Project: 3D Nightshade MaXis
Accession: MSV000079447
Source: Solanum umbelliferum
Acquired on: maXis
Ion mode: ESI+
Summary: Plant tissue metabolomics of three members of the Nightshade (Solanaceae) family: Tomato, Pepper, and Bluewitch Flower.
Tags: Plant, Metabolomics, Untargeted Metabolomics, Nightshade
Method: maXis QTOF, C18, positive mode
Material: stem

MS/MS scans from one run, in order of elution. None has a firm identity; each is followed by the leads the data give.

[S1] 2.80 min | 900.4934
882.483  100 = C45H72NO16+ (H2O lost); 883.486  50; 253.194  37 = C19H25+; 129.053  29 = C6H9O3+
147.065  27 = C6H11O4+; 900.495  22 = C45H74NO17+ (precursor); 271.205  19 = C19H27O+; 884.493  13
149.096  11 = C10H13O+; 157.100  10; 131.084  8; 163.059  7 = C6H11O5+
145.050  6 = C6H9O4+; 254.198  6; 147.117  6 = C11H15+; 251.177  6
309.113  6 = C19H17O4+; 394.306  5; 161.129  5; 853.457  5 = C44H69O16+ (CH5NO lost)
127.036  4; 97.029  4 = C5H5O2+; 121.100  4 = C9H13+; 165.125  4
142.121  4; 255.088  4; 163.111  4; 412.321  4
Which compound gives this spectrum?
[M+H]+ of C45H73NO17; a weak lead is CC1CNC2(OC3CC4C5CC=C6CC(OC7OC(CO)C(O)C(OC8OC(CO)C(O)C(O)C8O)C7OC7OC(C)C(O)C(O)C7O)CCC6(C)C5CCC4(C)C3C2C)C(O)C1 or something close to it.

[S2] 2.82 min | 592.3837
574.373  100 = C33H52NO7+ (H2O lost); 253.194  46 = C19H25+; 575.374  45; 576.384  25
592.382  21 = C33H54NO8+ (precursor); 271.204  18 = C19H27O+; 254.197  11; 433.257  11 = C25H37O6+
157.100  10 = C12H13+; 255.210  9 = C19H27+; 577.385  6; 545.346  6 = C32H49O7+ (CH5NO lost)
147.114  6; 149.097  5 = C10H13O+; 256.215  5; 435.272  4 = C25H39O6+
546.351  4; 159.115  4; 272.207  4; 109.100  3
161.131  3; 251.178  3; 133.097  3; 365.279  3
434.257  3; 145.099  3; 140.105  2; 173.133  2
Identity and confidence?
Ion C33H54NO8+, likely [M+H]+ of C33H53NO8; structure open.

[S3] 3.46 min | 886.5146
886.515  100 = C45H76NO16+ (precursor); 884.499  60; 255.210  19 = C19H27+; 129.054  15 = C6H9O3+
253.194  13 = C19H25+; 868.506  11 = C45H74NO15+ (H2O lost); 161.132  9 = C12H17+; 273.219  7 = C19H29O+
866.486  7; 869.505  6; 114.091  6 = C6H12NO+; 126.126  5
147.065  5 = C6H11O4+; 414.335  4 = C27H44NO2+; 145.049  4 = C6H9O4+; 145.099  4
127.039  4 = C6H7O3+; 271.204  3 = C19H27O+; 147.116  3 = C11H15+; 254.195  3
159.115  3; 157.100  3; 124.112  3 = C8H14N+; 163.059  2 = C6H11O5+
256.212  2; 867.489  2; 416.352  2; 127.111  2
What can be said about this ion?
Ion C45H76NO16+, likely [M+H]+ of C45H75NO16; structure open. Class: Steroids and steroid derivatives.
Candidates for C45H75NO16 [M+H]+, with the chance of each: CC1CCC2(NC1)OC1CC3C4CCC5CC(OC6OC(CO)C(OC7OC(CO)C(O)C(O)C7O)C(O)C6OC6OC(C)C(O)C(O)C6O)CCC5(C)C4CCC3(C)C1C2C (in silico), p=8%; CC1CCC2(NC1)OC1CC3C4CCC5C(OC6OC(CO)C(O)C(OC7OC(C)C(O)C(O)C7O)C6OC6OC(CO)C(O)C(O)C6O)CCCC5(C)C4CCC3(C)C1C2C, p=5%; CC1CCC2(NC1)OC1CC3C4CCC5CC(OC6OC(CO)C(O)C(OC7OC(CO)C(O)C(O)C7O)C6OC6OC(C)C(O)C(O)C6O)CCC5(C)C4CCC3(C)C1C2C, p=3%; not listed, p=84%
